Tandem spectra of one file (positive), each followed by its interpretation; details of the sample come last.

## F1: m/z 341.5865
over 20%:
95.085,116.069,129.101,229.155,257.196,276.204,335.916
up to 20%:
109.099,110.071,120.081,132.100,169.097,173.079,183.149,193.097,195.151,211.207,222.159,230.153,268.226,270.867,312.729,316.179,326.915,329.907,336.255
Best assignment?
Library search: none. No formula scored well. Small ions: 116.069 C5H10NO2+, 95.085 C7H11+. Retention time: 5.7 min.

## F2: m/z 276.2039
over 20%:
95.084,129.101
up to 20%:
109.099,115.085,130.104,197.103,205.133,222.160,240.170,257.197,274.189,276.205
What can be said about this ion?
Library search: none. Tentative formulas, best first: C16H26N3O+, score 0.23. Small ions: 115.085 C5H11N2O+. Retention time: 5.7 min.

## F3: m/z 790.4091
over 20%:
229.154,261.123,286.176,383.229,790.413 [precursor]
up to 20%:
120.079 [C8H10N+],127.085 [C6H11N2O+],136.075 [C8H10NO+],155.080 [C7H11N2O2+],217.133 [C13H17N2O+],230.158,233.128,245.127 [C14H17N2O2+],252.134,270.145,287.180,337.224,365.220,384.232,385.234,390.181,399.201,408.191,505.244,530.296,531.299,562.267,627.349
What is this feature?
[M+H]+ of C41H55N7O9; probably CCC(C)C(NC(=O)C1CCCN1C(=O)CNC(=O)C1CCCN1C(=O)C(Cc1ccccc1)NC(=O)C1CCCN1C(=O)C(N)Cc1ccc(O)cc1)C(=O)O or a near isomer. Retention time: 5.8 min.
Ranked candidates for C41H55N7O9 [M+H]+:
72% CCC(C)C(NC(=O)C1CCCN1C(=O)CNC(=O)C1CCCN1C(=O)C(Cc1ccccc1)NC(=O)C1CCCN1C(=O)C(N)Cc1ccc(O)cc1)C(=O)O
28% none of these

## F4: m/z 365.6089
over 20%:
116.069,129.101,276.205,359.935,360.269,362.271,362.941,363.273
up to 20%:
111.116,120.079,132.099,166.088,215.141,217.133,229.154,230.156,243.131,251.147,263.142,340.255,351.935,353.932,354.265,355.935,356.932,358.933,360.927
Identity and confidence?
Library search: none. No formula scored well. Small ions: 116.069 C5H10NO2+, 111.116 C8H15+. Retention time: 5.9 min.

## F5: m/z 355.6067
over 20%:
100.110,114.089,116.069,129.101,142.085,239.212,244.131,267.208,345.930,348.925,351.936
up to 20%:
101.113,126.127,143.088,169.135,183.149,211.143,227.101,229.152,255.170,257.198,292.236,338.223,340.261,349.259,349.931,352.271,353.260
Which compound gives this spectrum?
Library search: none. No formula scored well. Small ions: 126.127 C8H16N+, 116.069 C5H10NO2+, 100.110 C6H14N+. Retention time: 5.9 min.

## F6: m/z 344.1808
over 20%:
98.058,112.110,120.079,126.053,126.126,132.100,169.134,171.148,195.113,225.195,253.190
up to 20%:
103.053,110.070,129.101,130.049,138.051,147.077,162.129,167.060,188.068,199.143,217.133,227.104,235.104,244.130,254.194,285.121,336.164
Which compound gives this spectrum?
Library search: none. Tentative formulas, best first: C15H26N3O6+, score 0.18. Small ions: 126.126 C8H16N+, 112.110 C7H14N+. Retention time: 6.0 min.

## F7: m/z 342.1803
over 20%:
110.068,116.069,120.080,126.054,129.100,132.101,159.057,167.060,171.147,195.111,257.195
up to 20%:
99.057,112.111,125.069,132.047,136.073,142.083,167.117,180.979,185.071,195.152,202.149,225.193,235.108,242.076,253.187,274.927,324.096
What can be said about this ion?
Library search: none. No formula scored well. Small ions: 120.080 C8H10N+, 116.069 C5H10NO2+, 112.111 C7H14N+. Possible markers: 120.080 (phenylalanine immonium). Retention time: 6.1 min.

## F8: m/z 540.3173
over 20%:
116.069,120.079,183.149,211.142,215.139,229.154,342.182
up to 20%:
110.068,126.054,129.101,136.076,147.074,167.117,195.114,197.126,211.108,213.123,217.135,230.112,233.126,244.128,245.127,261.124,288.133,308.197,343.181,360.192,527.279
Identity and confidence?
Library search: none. No formula scored well. Small ions: 116.069 C5H10NO2+. Retention time: 6.1 min.

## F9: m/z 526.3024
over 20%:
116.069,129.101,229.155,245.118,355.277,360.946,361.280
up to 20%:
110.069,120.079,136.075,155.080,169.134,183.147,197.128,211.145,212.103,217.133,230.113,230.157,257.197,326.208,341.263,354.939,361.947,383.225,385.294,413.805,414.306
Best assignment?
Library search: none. No formula scored well. Small ions: 169.134 C9H17N2O+, 116.069 C5H10NO2+. Retention time: 6.2 min.

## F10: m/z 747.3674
over 20%:
116.069 [C5H10NO2+],215.139,229.155 [C16H21O+],233.128,261.124,376.187,473.275,474.278,554.919
up to 20%:
136.075 [C8H10NO+],155.081 [C7H11N2O2+],183.149 [C10H19N2O+],211.146 [C16H19+],213.122 [C10H17N2O3+],217.133 [C13H17N2O+],226.120 [C15H16NO+],230.113,234.129,244.129,263.137 [C14H19N2O3+],326.209 [C21H28NO2+],377.192,383.227,469.243,540.918,555.420,604.313,632.307 [C34H42N5O7+]
Which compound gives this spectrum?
Ion C39H51N6O9+, likely [M+H]+ of C39H50N6O9; structure open. Likely class: Polypeptides. This scan alone may not settle the call. Retention time: 6.2 min.

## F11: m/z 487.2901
over 20%:
132.079 [C9H10N+],188.143 [C13H18N+],215.139,229.134 [C14H17N2O+],229.155,245.165 [C15H21N2O+],273.160 [C16H21N2O2+],374.208,487.292 [precursor]
up to 20%:
105.068 [C8H9+],116.069 [C5H10NO2+],120.078 [C8H10N+],127.086,129.101 [C6H13N2O+],133.083,155.080 [C7H11N2O2+],183.149 [C10H19N2O+],189.146,216.142,217.170 [C14H21N2+],226.119,230.139,246.167,257.128,274.160,339.203,375.209,441.287
Identity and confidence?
Ion C26H39N4O5+, likely [M+H]+ of C26H38N4O5; structure open. Retention time: 6.3 min.

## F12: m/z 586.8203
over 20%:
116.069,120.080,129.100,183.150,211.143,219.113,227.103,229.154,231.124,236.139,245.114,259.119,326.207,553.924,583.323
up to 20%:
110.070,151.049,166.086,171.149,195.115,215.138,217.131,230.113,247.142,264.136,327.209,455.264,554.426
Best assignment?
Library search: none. No formula scored well. Small ions: 171.149 C9H19N2O+, 116.069 C5H10NO2+. Retention time: 6.4 min.

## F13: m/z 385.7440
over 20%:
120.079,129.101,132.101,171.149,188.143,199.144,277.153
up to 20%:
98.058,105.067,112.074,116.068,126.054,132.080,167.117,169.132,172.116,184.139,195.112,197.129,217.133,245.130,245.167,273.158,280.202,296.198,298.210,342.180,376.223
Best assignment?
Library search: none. No formula scored well. Small ions: 171.149 C9H19N2O+, 116.068 C5H10NO2+. Retention time: 6.4 min.

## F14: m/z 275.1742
over 20%:
129.100 [C6H13N2O+],144.079 [C10H10N+]
up to 20%:
96.081,102.090,105.068 [C8H9+],110.058,111.091 [C6H11N2+],112.074 [C6H10NO+],115.052 [C9H7+],117.066 [C4H9N2O2+],119.069,130.061,130.103,133.063,134.095 [C9H12N+],139.087,142.063,143.072,145.083,159.063,162.092 [C10H12NO+],167.080,177.141,201.044,231.151,250.157,257.135,257.196
Which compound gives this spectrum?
Ion C16H23N2O2+, likely [M+H]+ of C16H22N2O2; structure open. Likely class: Indoles and derivatives. Retention time: 6.5 min.
Ranked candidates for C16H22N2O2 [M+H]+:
21% 6-hydroxy-N-[2-(1H-indol-3-yl)ethyl]hexanamide, O=C(CCCCCO)NCCc1c[nH]c2ccccc12
4% 2-Hydroxy-N-[2-(1H-indol-3-yl)ethyl]-3-methylpentanamide, CCC(C)C(O)C(=O)NCCc1c[nH]c2ccccc12
4% N-[2-(1H-indol-3-yl)ethyl]-4-methoxypentanamide, COC(C)CCC(=O)NCCc1c[nH]c2ccccc12
71% none of these

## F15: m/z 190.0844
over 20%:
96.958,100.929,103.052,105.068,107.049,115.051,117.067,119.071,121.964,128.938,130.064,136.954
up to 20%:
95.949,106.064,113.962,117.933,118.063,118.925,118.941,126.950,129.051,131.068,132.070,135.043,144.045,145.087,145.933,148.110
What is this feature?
Best ion formula, uncertain: C11H12NO2+. Some main peaks are unassigned, so the spectrum may be mixed. Retention time: 6.6 min.

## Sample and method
Species: Xenorhabdus
Instrument: impact
Preparation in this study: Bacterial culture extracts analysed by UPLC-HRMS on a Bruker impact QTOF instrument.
Data set: Xenorhabdus Photorhabdus GoetheUni
MassIVE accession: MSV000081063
